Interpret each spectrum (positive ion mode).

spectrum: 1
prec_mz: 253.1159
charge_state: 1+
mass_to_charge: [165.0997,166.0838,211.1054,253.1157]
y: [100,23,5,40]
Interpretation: [M+Na]+ of C10H18N2O4, probably N,N'-Diacetyl-lysine, CC(=O)NCCCCC(NC(C)=O)C(=O)O. Likely class: Carboxylic acids and derivatives. Confidence 0.80. Eluted at 96 s.
Peaks: 253.1157: C10H18N2NaO4+ (precursor); 211.1054: C8H16N2NaO3+ (loss of C2H2O); 166.0838: C7H13NNaO2+ (loss of C3H5NO2); 165.0997: C7H14N2NaO+ (loss of C3H4O3)
Structure candidates for C10H18N2O4 [M+Na]+, most likely first: N,N'-Diacetyl-lysine, CC(=O)NCCCCC(NC(C)=O)C(=O)O: 80%; something else: 20%

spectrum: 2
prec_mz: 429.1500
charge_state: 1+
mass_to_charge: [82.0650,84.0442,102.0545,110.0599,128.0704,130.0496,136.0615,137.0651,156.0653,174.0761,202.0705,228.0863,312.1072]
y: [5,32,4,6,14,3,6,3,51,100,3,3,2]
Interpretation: Tentative formulas, best first: C18H25N2O10+ (score 0.81, explains 89%). If right, neutral C18H24N2O10, [M+H]+. If C18H25N2O10+: main product ions: 174.0761 C7H12NO4+, 156.0653 C7H10NO3+, 128.0704 C6H10NO2+, 110.0599 C6H8NO+, 84.0442 C4H6NO+, 82.0650 C5H8N+. Eluted at 94 s.

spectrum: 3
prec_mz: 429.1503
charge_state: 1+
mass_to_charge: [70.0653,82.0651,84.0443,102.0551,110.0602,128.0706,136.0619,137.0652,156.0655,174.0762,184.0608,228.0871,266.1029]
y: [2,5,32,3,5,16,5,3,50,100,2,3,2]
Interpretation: Best ion formula, uncertain: C18H25N2O10+. Another ion of the same compound would help confirm this. Confidence 0.60. Eluted at 98 s.
Peaks: 174.0762: C7H12NO4+; 156.0655: C7H10NO3+; 128.0706: C6H10NO2+; 110.0602: C6H8NO+; 84.0443: C4H6NO+; 82.0651: C5H8N+

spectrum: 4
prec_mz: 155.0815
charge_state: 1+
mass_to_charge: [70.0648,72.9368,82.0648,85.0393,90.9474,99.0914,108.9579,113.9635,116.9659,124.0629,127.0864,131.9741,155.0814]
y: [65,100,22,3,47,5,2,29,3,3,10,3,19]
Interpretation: Best ion formula, uncertain: C7H11N2O2+. May be an in-source fragment. Some main peaks are unassigned, so the spectrum may be mixed. Eluted at 93 s.

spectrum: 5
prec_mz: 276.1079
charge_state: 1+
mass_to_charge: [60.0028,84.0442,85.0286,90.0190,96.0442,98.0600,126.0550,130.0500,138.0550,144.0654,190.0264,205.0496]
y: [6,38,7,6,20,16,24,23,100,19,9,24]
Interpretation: [M+H-H2O]+ of C11H19NO8, probably N-Acetylmuramic Acid, CC(=O)NC1C(O)OC(CO)C(O)C1OC(C)C(=O)O. Confidence 0.72. Eluted at 107 s.
Peaks: 205.0496: C11H9O4+ (loss of H9NO3); 144.0654: C6H10NO3+ (loss of C5H8O4); 138.0550: C7H8NO2+ (loss of C4H10O5); 130.0500: C5H8NO3+ (loss of C6H10O4); 126.0550: C6H8NO2+ (loss of C5H10O5); 98.0600: C5H8NO+ (loss of C6H10O6); 96.0442: C5H6NO+ (loss of C6H12O6); 90.0190: C2H4NO3+ (loss of C9H14O4); 85.0286: C4H5O2+ (loss of C7H13NO5); 84.0442: C4H6NO+ (loss of C7H12O6)
Structure candidates, most likely first: N-Acetylmuramic Acid, CC(=O)NC1C(O)OC(CO)C(O)C1OC(C)C(=O)O as [M+H-H2O]+: 72%; CC(O)=NC1C2OCC(O2)C(O)C1OC(C)C(=O)O as [M+H]+: 13%; something else: 15%

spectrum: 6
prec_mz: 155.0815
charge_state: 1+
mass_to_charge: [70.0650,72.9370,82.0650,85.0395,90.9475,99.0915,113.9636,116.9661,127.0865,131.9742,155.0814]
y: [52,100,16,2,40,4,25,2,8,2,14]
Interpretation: Best ion formula, uncertain: C7H11N2O2+. May be an in-source fragment. Some main peaks are unassigned, so the spectrum may be mixed. Eluted at 103 s.

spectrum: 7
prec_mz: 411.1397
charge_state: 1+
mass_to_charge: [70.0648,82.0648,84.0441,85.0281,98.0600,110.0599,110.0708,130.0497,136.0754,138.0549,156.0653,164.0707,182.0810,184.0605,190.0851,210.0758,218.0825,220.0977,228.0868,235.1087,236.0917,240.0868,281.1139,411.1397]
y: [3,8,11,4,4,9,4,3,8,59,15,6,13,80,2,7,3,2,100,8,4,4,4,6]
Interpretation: Tentative formulas, best first: C18H23N2O9+ (score 0.75, explains 90%). If right, neutral C18H22N2O9, [M+H]+. If C18H23N2O9+: assigned ions: 240.0868 C11H14NO5+, 228.0868 C10H14NO5+, 210.0758 C10H12NO4+, 184.0605 C8H10NO4+, 182.0810 C9H12NO3+, 164.0707 C9H10NO2+, 156.0653 C7H10NO3+, 138.0549 C7H8NO2+, 136.0754 C8H10NO+, 110.0599 C6H8NO+, 84.0441 C4H6NO+, 82.0648 C5H8N+. Eluted at 95 s.

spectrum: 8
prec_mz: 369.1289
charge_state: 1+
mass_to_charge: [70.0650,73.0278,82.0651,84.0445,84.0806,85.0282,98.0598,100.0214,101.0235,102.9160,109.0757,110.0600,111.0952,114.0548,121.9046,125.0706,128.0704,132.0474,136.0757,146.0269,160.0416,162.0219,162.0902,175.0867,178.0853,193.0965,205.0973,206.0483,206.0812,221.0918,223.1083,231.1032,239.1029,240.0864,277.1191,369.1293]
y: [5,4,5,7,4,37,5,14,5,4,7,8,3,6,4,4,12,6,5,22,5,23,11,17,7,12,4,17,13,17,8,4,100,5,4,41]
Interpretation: Mass differences fit C6H8O6 to 193.0965. Small ions: 136.0757 C8H10NO+, 128.0704 C6H10NO2+, 114.0548 C5H8NO2+, 110.0600 C6H8NO+, 109.0757 C6H9N2+, 98.0598 C5H8NO+, 85.0282 C4H5O2+, 84.0445 C4H6NO+, 70.0650 C4H8N+. Eluted at 95 s.

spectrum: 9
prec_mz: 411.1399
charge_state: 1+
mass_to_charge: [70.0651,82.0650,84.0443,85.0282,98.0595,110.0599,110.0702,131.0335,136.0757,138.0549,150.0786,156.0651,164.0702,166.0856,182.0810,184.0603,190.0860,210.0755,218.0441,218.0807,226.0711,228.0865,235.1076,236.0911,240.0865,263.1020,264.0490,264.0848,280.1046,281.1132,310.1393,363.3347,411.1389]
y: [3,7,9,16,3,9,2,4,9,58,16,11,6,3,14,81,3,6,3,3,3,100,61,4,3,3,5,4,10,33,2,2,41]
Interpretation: Mass differences fit C6H8O6 to 235.1076. Tentative formulas, best first: C18H23N2O9+ (score 0.90, explains 98%). If right, neutral C18H22N2O9, [M+H]+. If C18H23N2O9+: fragments: 281.1132 C13H17N2O5+, 264.0490 C12H10NO6+, 235.1076 C12H15N2O3+, 228.0865 C10H14NO5+, 210.0755 C10H12NO4+, 184.0603 C8H10NO4+, 182.0810 C9H12NO3+, 164.0702 C9H10NO2+, 156.0651 C7H10NO3+, 138.0549 C7H8NO2+, 136.0757 C8H10NO+, 110.0599 C6H8NO+, 85.0282 C4H5O2+, 84.0443 C4H6NO+, 82.0650 C5H8N+. Eluted at 99 s.

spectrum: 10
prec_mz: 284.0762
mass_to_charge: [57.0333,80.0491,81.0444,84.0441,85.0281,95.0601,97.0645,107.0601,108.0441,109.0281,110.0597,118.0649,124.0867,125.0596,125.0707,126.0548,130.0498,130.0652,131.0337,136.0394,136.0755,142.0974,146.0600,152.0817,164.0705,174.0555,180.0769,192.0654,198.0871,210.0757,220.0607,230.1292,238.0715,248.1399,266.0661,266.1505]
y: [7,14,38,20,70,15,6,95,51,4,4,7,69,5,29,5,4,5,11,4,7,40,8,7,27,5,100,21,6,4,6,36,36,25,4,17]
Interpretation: Ion formula C12H14NO7+; adduct and structure open. This scan alone may not settle the call. Eluted at 97 s.

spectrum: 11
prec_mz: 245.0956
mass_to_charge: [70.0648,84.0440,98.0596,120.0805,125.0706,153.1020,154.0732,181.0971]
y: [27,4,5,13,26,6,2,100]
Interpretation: Tentatively Cyclo(L-Pro-OMet), C[S+]([O-])CCC1NC(=O)C2CCCN2C1=O or a related isomer (C10H16N2O3S, [M+H]+). Likely class: Carboxylic acids and derivatives. Confidence 0.56. Eluted at 100 s.
Peaks: 181.0971: C9H13N2O2+ (loss of CH4OS); 153.1020: C8H13N2O+ (loss of C2H4O2S); 125.0706: C6H9N2O+ (loss of C4H8O2S); 120.0805: C8H10N+ (loss of C2H7NO3S); 98.0596: C5H8NO+ (loss of C5H9NO2S); 84.0440: C4H6NO+ (loss of C6H11NO2S); 70.0648: C4H8N+ (loss of C6H9NO3S)
Structure candidates for C10H16N2O3S [M+H]+, most likely first: Cyclo(L-Pro-OMet), C[S+]([O-])CCC1NC(=O)C2CCCN2C1=O: 56%; something else: 44%

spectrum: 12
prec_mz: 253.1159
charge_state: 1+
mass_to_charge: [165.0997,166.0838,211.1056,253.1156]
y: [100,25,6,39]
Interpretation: [M+Na]+ of C10H18N2O4, probably N,N'-Diacetyl-lysine, CC(=O)NCCCCC(NC(C)=O)C(=O)O. Likely class: Carboxylic acids and derivatives. Confidence 0.80. Eluted at 92 s.
Peaks: 253.1156: C10H18N2NaO4+ (precursor); 211.1056: C8H16N2NaO3+ (loss of C2H2O); 166.0838: C7H13NNaO2+ (loss of C3H5NO2); 165.0997: C7H14N2NaO+ (loss of C3H4O3)
Structure candidates for C10H18N2O4 [M+Na]+, most likely first: N,N'-Diacetyl-lysine, CC(=O)NCCCCC(NC(C)=O)C(=O)O: 80%; something else: 20%

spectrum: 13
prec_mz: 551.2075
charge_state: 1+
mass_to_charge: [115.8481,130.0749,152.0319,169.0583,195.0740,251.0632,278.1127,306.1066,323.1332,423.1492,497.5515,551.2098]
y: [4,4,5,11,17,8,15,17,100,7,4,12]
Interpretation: Ion C21H32N6NaO10+, likely [M+Na]+ of C21H32N6O10; structure open. Likely class: Polypeptides. Another ion of the same compound would help confirm this. Confidence 0.89. Eluted at 101 s.
Peaks: 551.2098: C21H32N6NaO10+ (precursor); 278.1127: C13H16N3O4+; 251.0632: C9H12N2NaO5+; 195.0740: C7H12N2NaO3+; 169.0583: C5H10N2NaO3+; 152.0319: C5H7NNaO3+

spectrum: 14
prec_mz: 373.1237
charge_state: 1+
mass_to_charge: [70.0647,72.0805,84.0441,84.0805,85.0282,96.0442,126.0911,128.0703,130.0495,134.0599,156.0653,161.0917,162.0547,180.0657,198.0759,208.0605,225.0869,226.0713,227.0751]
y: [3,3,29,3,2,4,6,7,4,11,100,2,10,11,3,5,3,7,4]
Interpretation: Ion C15H21N2O9+, likely [M+H]+ of C15H20N2O9; structure open. Confidence 0.75. Eluted at 107 s.
Peaks: 227.0751: C7H15O8+ (loss of C8H6N2O); 226.0713: C10H12NO5+ (loss of C5H9NO4); 208.0605: C10H10NO4+ (loss of C5H11NO5); 180.0657: C9H10NO3+ (loss of C6H11NO6); 162.0547: C9H8NO2+; 156.0653: C7H10NO3+; 134.0599: C8H8NO+; 130.0495: C5H8NO3+; 128.0703: C6H10NO2+; 126.0911: C7H12NO+; 84.0441: C4H6NO+

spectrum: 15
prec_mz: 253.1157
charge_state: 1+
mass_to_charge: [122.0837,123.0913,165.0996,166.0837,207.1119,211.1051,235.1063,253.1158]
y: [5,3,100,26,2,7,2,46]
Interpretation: [M+Na]+ of C10H18N2O4, probably N,N'-Diacetyl-lysine, CC(=O)NCCCCC(NC(C)=O)C(=O)O. Confidence 0.80. Eluted at 105 s.
Peaks: 253.1158: C10H18N2NaO4+ (precursor); 211.1051: C8H16N2NaO3+ (loss of C2H2O); 166.0837: C7H13NNaO2+ (loss of C3H5NO2); 165.0996: C7H14N2NaO+ (loss of C3H4O3)
Structure candidates for C10H18N2O4 [M+Na]+, most likely first: N,N'-Diacetyl-lysine, CC(=O)NCCCCC(NC(C)=O)C(=O)O: 80%; something else: 20%

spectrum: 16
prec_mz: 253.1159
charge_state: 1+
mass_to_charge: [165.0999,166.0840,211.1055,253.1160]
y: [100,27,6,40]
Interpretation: [M+Na]+ of C10H18N2O4, probably N,N'-Diacetyl-lysine, CC(=O)NCCCCC(NC(C)=O)C(=O)O. Likely class: Carboxylic acids and derivatives. Confidence 0.80. Eluted at 101 s.
Peaks: 253.1160: C10H18N2NaO4+ (precursor); 211.1055: C8H16N2NaO3+ (loss of C2H2O); 166.0840: C7H13NNaO2+ (loss of C3H5NO2); 165.0999: C7H14N2NaO+ (loss of C3H4O3)
Structure candidates for C10H18N2O4 [M+Na]+, most likely first: N,N'-Diacetyl-lysine, CC(=O)NCCCCC(NC(C)=O)C(=O)O: 80%; something else: 20%

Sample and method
Organism or sample type: Amycolatopsis japonicum
Mass spectrometer: Orbitrap ID-X
Preparation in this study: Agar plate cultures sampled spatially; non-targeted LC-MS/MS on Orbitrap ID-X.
Setting: agar plate
Project: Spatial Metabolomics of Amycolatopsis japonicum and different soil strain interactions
